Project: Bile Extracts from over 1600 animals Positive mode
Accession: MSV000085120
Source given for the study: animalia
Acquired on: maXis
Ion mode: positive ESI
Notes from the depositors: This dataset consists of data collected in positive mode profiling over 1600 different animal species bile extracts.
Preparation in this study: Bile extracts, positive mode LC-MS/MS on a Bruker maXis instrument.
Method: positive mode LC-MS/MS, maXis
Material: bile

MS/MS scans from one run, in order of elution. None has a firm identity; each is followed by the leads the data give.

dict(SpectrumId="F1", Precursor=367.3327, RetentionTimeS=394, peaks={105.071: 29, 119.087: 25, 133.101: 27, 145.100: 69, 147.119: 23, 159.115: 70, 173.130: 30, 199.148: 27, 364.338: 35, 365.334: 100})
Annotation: Tentative composition C27H43+. A better scan would help confirm this.
Fragment ions: m/z 199.148 C15H19+; m/z 173.130 C13H17+; m/z 159.115 C12H15+; m/z 145.100 C11H13+; m/z 133.101 C10H13+; m/z 119.087 C9H11+; m/z 105.071 C8H9+

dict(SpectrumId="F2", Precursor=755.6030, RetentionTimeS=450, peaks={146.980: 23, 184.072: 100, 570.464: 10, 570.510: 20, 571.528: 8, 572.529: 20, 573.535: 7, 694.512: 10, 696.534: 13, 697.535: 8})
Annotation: Likely the lipid SM 38:3;O2 (C43H83N2O6P, [M+H]+).
Fragment ions: m/z 696.534 C40H75NO6P+ loss of C3H9N; m/z 570.464 C33H65NO4P+; m/z 184.072 C5H15NO4P+

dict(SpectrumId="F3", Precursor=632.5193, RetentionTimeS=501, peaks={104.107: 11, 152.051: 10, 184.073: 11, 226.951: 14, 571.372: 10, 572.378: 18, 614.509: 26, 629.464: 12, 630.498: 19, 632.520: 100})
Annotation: Losses from the precursor: H2O to 614.509. Small ions: 104.107 C5H14NO+. No confident formula. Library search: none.

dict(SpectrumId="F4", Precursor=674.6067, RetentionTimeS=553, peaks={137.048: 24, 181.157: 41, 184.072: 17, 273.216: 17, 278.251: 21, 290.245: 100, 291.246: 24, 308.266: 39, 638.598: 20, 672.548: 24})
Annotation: Tentative composition C43H80NO4+.
Fragment ions: m/z 290.245 C19H32NO+; m/z 181.157 C12H21O+

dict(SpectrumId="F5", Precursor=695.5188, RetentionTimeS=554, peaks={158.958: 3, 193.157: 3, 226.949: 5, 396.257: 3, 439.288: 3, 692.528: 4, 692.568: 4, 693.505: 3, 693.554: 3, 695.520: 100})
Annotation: Tentative composition C42H72NaO6+. A better scan would help confirm this.

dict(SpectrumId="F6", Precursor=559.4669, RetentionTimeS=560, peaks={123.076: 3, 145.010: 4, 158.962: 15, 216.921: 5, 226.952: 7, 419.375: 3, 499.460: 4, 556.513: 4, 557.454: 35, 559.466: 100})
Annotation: Tentative composition C36H63O4+. Another ion of the same compound would help confirm this.

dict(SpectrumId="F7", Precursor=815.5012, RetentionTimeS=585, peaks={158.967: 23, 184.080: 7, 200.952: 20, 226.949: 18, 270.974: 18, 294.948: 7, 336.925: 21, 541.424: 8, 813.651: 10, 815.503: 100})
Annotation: Tentative composition C45H77KO8P+. Another ion of the same compound would help confirm this.

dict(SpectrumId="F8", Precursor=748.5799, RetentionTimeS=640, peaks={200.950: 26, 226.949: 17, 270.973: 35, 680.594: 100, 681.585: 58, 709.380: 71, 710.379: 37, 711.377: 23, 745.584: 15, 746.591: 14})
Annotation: Tentatively the lipid PC 33:0 (C41H82NO8P, [M+H]+). Some main peaks are unassigned, so the spectrum may be mixed.
